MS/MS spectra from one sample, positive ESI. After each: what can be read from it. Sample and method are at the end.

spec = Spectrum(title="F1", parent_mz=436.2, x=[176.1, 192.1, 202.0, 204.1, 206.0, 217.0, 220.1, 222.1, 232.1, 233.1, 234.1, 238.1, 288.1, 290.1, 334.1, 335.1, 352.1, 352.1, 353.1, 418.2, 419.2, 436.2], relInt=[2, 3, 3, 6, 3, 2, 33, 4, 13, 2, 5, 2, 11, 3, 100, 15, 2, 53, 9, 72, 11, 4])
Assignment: Likely formula C22H29NO8 ([M+H]+, ion C22H30NO8+). Likely class: Carboxylic acids and derivatives. RT = 2.9 min

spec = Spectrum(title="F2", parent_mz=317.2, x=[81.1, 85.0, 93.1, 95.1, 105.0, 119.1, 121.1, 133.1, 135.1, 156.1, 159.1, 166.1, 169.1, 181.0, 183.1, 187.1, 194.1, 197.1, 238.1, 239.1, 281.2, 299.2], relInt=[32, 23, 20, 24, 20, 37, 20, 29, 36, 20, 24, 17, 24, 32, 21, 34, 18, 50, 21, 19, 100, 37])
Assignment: Best ion formula, uncertain: C20H29O3+. RT = 3.1 min.
Ranked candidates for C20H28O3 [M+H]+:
Cafestol, CC12CCc3occc3C1CCC13CC(CCC12)C(O)(CO)C3 (11%)
something else (89%)

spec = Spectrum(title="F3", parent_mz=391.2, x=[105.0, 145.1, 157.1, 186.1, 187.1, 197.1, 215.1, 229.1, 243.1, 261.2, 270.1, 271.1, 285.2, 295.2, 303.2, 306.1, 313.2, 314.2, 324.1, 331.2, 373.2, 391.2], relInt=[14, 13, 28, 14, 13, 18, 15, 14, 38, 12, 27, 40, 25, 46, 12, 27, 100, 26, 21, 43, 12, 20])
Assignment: Best ion formula, uncertain: C22H31O6+. RT = 3.3 min

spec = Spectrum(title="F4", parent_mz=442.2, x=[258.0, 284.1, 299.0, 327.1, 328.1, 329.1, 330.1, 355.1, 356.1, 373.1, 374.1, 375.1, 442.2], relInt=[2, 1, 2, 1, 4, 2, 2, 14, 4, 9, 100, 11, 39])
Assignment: [M+Na]+ of C22H29NO7; a weak lead is CCC(C)C(C(=O)O)N1Cc2c(OCC=C(C)C)c(C)c(OC)c(C(=O)O)c2C1=O or something close to it. RT = 3.4 min.
Ranked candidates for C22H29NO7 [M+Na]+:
CCC(C)C(C(=O)O)N1Cc2c(OCC=C(C)C)c(C)c(OC)c(C(=O)O)c2C1=O (54%)
COc1c(C)c(OCC=C(C)C)c2c(c1C(=O)O)C(=O)N(C(CC(C)C)C(=O)O)C2 (8%)
something else (38%)

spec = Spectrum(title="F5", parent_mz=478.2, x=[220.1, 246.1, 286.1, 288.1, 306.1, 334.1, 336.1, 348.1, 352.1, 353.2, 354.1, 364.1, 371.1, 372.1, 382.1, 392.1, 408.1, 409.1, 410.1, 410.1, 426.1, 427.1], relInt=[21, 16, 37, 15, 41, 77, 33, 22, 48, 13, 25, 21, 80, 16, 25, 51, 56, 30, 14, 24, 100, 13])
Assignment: Best ion formula, uncertain: C25H29NNaO7+. Another ion of the same compound would help confirm this. RT = 3.4 min

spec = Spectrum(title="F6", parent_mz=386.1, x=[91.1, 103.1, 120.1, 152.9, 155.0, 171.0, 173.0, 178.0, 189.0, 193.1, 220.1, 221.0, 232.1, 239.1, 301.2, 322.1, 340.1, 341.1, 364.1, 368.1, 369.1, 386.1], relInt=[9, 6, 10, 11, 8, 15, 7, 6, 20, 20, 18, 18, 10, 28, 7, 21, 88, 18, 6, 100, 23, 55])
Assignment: Best ion formula, uncertain: C20H20NO7+. RT = 3.4 min

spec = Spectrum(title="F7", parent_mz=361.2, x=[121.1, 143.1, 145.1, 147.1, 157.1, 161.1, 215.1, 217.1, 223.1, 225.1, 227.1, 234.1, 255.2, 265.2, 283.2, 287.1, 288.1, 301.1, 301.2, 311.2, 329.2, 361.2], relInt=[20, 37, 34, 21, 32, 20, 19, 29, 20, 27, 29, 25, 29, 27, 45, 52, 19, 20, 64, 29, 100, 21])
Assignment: Best ion formula, uncertain: C21H29O5+. RT = 3.6 min

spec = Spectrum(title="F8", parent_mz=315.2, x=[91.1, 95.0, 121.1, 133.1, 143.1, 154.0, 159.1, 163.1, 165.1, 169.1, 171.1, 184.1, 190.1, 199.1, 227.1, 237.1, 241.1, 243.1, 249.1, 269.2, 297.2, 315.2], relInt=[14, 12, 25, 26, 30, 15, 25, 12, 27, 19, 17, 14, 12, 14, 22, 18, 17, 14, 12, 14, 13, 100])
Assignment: Best ion formula, uncertain: C20H27O3+. A better scan would help confirm this. RT = 3.6 min

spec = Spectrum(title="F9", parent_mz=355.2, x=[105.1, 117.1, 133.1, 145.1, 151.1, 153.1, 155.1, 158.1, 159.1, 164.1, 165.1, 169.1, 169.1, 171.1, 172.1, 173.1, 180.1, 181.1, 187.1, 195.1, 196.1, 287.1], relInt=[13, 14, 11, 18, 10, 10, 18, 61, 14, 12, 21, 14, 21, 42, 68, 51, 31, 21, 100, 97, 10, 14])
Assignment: Likely formula C22H26O4 ([M+H]+, ion C22H27O4+). RT = 3.7 min

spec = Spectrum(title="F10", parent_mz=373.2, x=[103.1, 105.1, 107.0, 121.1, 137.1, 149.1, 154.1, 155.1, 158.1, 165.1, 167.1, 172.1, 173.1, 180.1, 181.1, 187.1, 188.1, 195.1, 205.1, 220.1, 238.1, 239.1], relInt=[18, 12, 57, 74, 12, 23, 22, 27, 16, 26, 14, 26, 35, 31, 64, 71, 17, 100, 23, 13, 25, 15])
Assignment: Likely formula C22H28O5 ([M+H]+, ion C22H29O5+). RT = 3.7 min

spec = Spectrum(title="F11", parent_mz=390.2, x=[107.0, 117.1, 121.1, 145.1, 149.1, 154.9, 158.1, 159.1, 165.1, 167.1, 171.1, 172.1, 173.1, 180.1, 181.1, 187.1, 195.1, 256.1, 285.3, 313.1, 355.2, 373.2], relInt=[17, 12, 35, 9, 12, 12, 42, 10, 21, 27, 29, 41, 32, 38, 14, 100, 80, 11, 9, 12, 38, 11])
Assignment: Best ion formula, uncertain: C22H32NO5+. Another ion of the same compound would help confirm this. RT = 3.7 min

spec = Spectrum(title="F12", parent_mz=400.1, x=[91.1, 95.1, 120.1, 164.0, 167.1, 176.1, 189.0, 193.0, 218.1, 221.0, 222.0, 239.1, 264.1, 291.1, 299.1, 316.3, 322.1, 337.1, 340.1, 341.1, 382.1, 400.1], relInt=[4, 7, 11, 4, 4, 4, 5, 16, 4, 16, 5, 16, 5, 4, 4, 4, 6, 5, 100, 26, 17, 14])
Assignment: Best ion formula, uncertain: C21H22NO7+. RT = 3.7 min

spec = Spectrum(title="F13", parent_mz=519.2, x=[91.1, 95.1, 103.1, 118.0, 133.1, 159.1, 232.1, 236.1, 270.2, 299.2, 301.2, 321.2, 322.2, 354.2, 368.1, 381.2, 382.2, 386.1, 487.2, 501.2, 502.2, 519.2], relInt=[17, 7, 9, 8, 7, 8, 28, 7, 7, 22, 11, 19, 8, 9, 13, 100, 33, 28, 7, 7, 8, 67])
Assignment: Likely formula C29H36O7 ([M+Na]+, ion C29H36NaO7+). A better scan would help confirm this. RT = 4.1 min

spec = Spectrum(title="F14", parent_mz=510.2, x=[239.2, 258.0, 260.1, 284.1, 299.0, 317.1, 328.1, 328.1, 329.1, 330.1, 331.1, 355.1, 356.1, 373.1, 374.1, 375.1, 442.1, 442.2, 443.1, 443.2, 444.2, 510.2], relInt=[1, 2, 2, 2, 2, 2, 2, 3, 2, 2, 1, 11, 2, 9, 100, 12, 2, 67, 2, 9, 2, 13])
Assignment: Likely formula C27H37NO7 ([M+Na]+, ion C27H37NNaO7+). Another ion of the same compound would help confirm this. RT = 4.1 min

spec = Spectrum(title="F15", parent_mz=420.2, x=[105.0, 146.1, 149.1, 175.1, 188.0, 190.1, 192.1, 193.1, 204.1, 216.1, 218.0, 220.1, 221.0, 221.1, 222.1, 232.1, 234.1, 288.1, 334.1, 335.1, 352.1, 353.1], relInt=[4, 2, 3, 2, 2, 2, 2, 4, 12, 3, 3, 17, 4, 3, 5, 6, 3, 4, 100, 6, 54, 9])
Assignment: [M+H]+ of C22H29NO7; probably CCC(C)C(C(=O)O)N1Cc2c(OCC=C(C)C)c(C)c(OC)c(C(=O)O)c2C1=O or a near isomer. Likely class: Carboxylic acids and derivatives. RT = 4.1 min.
Ranked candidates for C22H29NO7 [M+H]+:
CCC(C)C(C(=O)O)N1Cc2c(OCC=C(C)C)c(C)c(OC)c(C(=O)O)c2C1=O (16%)
COc1c(C)c(OCC=C(C)C)c2c(c1C(=O)O)C(=O)N(C(CC(C)C)C(=O)O)C2 (9%)
something else (75%)

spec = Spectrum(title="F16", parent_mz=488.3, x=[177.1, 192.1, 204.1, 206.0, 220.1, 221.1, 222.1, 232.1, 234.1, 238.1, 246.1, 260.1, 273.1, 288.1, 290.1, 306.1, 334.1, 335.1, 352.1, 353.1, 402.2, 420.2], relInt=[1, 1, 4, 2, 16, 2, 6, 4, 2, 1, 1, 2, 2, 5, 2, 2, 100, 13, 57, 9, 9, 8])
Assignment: Likely formula C27H37NO7 ([M+H]+, ion C27H38NO7+). RT = 4.2 min

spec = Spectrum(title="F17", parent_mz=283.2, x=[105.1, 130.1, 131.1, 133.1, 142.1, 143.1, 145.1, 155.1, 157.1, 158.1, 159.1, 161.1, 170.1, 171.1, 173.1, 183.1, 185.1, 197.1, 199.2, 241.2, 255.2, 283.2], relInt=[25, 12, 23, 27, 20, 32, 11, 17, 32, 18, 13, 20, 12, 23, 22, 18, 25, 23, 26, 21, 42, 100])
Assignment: Best ion formula, uncertain: C20H27O+. RT = 4.6 min

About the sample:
Instrument: Maxis II HD Bruker q-TOF
Run type: standard
Data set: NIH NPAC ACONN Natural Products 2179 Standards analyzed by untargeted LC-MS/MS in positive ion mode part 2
